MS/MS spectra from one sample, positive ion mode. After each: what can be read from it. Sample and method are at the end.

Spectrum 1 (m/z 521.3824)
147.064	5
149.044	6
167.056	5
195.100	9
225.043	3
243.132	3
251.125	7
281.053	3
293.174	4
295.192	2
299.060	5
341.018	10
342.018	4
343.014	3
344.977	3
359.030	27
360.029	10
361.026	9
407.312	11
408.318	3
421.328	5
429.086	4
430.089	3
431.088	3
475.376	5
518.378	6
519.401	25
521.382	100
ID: Mass differences fit CH2O2 to 475.376. By mass alone: 167.056 C6H7N4O2+. No formula scored well. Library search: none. Eluted at 6.4 min.

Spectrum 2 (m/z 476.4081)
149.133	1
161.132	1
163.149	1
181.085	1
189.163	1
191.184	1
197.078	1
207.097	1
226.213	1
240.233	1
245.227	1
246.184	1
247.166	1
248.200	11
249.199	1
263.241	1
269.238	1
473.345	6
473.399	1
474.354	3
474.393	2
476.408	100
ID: The ion is C28H55NNaO3+. This ion alone may not settle the call. Eluted at 6.4 min.

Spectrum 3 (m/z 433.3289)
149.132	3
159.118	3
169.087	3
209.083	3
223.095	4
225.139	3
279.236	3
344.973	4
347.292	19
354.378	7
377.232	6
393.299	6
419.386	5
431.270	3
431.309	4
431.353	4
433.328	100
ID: The ion is C25H46NaO4+. This ion alone may not settle the call. Eluted at 6.4 min.

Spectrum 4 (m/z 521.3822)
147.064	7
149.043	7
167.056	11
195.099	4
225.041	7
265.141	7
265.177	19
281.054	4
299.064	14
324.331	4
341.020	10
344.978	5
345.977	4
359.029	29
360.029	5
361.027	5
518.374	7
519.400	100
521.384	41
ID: Ion formula probably C29H54NaO6+. A better scan would help confirm this. Some main peaks are unassigned, so the spectrum may be mixed. Eluted at 6.4 min.

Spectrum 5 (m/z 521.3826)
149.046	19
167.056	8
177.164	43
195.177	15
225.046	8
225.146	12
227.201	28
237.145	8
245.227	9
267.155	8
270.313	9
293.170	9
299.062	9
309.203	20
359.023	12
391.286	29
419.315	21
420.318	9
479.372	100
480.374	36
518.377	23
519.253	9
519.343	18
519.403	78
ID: Ion formula probably C29H54NaO6+. A better scan would help confirm this. Eluted at 6.6 min.

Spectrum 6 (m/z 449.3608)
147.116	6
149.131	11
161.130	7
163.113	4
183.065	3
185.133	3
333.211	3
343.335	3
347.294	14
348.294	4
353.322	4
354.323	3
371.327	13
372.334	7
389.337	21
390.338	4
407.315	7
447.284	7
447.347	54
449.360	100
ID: The ion is C26H50NaO4+. This ion alone may not settle the call. Eluted at 6.7 min.

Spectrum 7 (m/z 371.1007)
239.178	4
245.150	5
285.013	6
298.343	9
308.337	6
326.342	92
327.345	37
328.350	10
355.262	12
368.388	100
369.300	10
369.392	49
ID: Likely siloxane background ion. A better scan would help confirm this. Confidence 0.93. Eluted at 6.9 min.

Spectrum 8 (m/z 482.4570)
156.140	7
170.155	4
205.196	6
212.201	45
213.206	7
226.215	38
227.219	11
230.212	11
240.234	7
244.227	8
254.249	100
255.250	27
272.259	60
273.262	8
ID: C30H60NO3+; most likely C30H59NO3 as [M+H]+. No structure assigned. Eluted at 6.9 min.

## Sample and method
MS platform: maXis
Run details: run type: standard; material: synthetic acyl ester mixture with fatty acid C14:0; method: LC-MS/MS, maXis Q-ToF, positive mode
Dataset: Synthetic mixtures of acyl esters
MassIVE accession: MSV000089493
